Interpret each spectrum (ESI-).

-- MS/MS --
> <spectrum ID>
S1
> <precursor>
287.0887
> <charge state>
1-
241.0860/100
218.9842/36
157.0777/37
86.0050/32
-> Best ion formula, uncertain: C11H15N2O7-. This scan alone may not settle the call. RT = 242 s Energy setting: 40.

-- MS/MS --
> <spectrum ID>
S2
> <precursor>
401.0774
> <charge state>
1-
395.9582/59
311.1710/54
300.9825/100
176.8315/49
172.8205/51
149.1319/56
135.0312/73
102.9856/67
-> Likely inorganic or metal-containing ion. RT = 242 s Energy setting: 40.

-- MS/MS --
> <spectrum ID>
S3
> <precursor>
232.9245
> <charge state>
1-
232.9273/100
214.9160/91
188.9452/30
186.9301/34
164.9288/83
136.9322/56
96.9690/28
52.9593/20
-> Likely inorganic or metal-containing ion. The spectrum may be mixed. RT = 242 s Energy setting: 40.

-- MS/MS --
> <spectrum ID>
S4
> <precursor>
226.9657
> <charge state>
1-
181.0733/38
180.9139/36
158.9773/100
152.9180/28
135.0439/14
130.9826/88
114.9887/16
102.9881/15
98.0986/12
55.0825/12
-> Likely inorganic or metal-containing ion. The spectrum may be mixed. RT = 243 s Energy setting: 40.

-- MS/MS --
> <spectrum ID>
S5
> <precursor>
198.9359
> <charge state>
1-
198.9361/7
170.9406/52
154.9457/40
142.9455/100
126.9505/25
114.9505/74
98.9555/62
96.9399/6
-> Likely inorganic or metal-containing ion. RT = 244 s Energy setting: 40.

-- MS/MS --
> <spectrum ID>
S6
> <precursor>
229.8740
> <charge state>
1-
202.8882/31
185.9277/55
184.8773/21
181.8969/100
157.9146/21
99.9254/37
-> Likely inorganic or metal-containing ion. The spectrum may be mixed. RT = 244 s Energy setting: 40.

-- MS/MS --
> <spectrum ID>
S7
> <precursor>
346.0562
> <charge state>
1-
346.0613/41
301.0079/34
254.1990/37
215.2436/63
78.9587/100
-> Best ion formula, uncertain: C10H13N5O7P-. RT = 244 s Energy setting: 40.
Structure candidates for C10H14N5O7P [M-H]-, most likely first: 26% 2'-Deoxyguanosine 5'-monophosphate, Nc1nc(O)c2ncn(C3CC(O)C(COP(=O)(O)O)O3)c2n1; 6% 2'-Adenylic acid, Nc1ncnc2c1ncn2C1OC(CO)C(O)C1OP(=O)(O)O; 4% Zidovudine monophosphate, Cc1cn(C2CC(N=[N+]=[N-])C(COP(=O)(O)O)O2)c(=O)nc1O; 64% something else
Peaks: 301.0079: C9H8N3O7P-•; 78.9587: O3P-

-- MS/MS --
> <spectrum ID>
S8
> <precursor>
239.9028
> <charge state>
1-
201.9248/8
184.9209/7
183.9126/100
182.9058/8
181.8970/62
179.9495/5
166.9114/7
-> Likely inorganic or metal-containing ion. RT = 245 s Energy setting: 40.

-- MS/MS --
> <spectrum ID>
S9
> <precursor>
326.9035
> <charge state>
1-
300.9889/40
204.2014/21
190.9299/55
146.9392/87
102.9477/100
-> Likely inorganic or metal-containing ion. RT = 245 s Energy setting: 40.

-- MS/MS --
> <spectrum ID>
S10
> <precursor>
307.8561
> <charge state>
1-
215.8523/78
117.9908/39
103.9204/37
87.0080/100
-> Best ion formula, uncertain: C7H4Br2NO3-. Much of the strong signal is not assigned to this ion. The spectrum may be mixed. RT = 245 s Energy setting: 40.

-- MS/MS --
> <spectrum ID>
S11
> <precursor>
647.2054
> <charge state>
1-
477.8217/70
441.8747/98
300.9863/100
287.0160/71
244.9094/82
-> Best ion formula, uncertain: C24H39O20-. Much of the strong signal is not assigned to this ion. RT = 246 s Energy setting: 40.

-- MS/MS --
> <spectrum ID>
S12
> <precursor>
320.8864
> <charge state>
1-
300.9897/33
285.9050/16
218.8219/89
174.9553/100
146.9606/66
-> Likely inorganic or metal-containing ion. RT = 246 s Energy setting: 40.

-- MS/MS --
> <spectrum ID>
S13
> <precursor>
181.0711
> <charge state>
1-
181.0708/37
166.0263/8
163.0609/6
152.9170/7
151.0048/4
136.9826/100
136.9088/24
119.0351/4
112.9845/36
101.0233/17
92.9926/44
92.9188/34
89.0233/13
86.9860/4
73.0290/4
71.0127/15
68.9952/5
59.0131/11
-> Ion formula C6H13O6-; adduct and structure open. This scan alone may not settle the call. Much of the strong signal is not assigned to this ion. The spectrum may be mixed. RT = 247 s Energy setting: 40.

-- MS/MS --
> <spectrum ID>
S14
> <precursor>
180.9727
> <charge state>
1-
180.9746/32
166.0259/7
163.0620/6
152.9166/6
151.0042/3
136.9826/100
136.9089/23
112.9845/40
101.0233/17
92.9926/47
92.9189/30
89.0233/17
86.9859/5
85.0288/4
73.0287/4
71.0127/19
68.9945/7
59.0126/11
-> Likely inorganic or metal-containing ion. RT = 247 s Energy setting: 40.

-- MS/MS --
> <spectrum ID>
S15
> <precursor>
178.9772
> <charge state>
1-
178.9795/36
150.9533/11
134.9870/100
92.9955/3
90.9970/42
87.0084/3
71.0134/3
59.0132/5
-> Neutral losses: CO2 to 134.9870. Formula: undetermined. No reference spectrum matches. RT = 247 s Energy setting: 40.

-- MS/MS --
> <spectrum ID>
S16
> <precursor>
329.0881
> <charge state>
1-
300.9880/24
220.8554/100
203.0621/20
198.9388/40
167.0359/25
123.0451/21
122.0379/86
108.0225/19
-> Best ion formula, uncertain: C14H17O9-. Much of the strong signal is not assigned to this ion. RT = 248 s Energy setting: 40.

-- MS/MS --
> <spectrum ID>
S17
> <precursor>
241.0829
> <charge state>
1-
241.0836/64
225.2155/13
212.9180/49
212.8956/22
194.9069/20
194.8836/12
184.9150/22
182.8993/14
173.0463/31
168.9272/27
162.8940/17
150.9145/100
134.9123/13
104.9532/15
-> Likely inorganic or metal-containing ion. The spectrum may be mixed. RT = 248 s Energy setting: 40.

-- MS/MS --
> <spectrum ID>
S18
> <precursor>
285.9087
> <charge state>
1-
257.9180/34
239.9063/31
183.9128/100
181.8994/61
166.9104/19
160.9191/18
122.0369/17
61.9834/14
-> Likely inorganic or metal-containing ion. RT = 248 s Energy setting: 40.

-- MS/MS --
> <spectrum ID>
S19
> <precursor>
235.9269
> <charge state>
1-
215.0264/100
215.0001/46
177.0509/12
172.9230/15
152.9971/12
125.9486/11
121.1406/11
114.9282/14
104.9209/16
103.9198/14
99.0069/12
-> Likely inorganic or metal-containing ion. This scan alone may not settle the call. RT = 249 s Energy setting: 40.

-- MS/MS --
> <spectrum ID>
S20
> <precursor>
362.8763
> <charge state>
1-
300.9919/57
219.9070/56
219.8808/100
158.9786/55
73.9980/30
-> Likely inorganic or metal-containing ion. RT = 249 s Energy setting: 40.

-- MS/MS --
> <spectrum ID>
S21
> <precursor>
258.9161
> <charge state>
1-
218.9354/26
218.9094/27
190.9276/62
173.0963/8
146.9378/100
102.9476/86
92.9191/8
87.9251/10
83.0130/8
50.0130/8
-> Likely inorganic or metal-containing ion. RT = 250 s Energy setting: 40.

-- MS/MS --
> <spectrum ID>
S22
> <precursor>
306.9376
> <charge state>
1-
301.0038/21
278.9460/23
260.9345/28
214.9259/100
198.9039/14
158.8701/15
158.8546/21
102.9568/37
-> Likely inorganic or metal-containing ion. The spectrum may be mixed. RT = 250 s Energy setting: 40.

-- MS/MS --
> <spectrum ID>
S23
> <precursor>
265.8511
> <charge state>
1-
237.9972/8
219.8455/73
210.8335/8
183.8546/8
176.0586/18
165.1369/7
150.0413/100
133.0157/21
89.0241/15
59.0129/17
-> Formula: undetermined. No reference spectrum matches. The spectrum may be mixed. RT = 250 s Energy setting: 40.

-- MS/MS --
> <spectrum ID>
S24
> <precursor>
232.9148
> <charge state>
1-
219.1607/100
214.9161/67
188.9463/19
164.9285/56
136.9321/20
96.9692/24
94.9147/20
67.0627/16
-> Likely inorganic or metal-containing ion. The spectrum may be mixed. RT = 250 s Energy setting: 40.

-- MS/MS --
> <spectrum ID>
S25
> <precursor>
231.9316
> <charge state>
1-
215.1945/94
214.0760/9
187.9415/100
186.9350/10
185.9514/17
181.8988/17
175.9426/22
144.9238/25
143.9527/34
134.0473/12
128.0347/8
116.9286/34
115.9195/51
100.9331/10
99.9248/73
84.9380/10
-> Likely inorganic or metal-containing ion. RT = 250 s Energy setting: 40.

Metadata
Organism: Triticum aestivum
Acquired on: Thermo Q Exactive HF-X Orbitrap
Method: negative polarity, C18
Strain: Zhengmai 7698
Material: grain
Extract: 80% methanol
Run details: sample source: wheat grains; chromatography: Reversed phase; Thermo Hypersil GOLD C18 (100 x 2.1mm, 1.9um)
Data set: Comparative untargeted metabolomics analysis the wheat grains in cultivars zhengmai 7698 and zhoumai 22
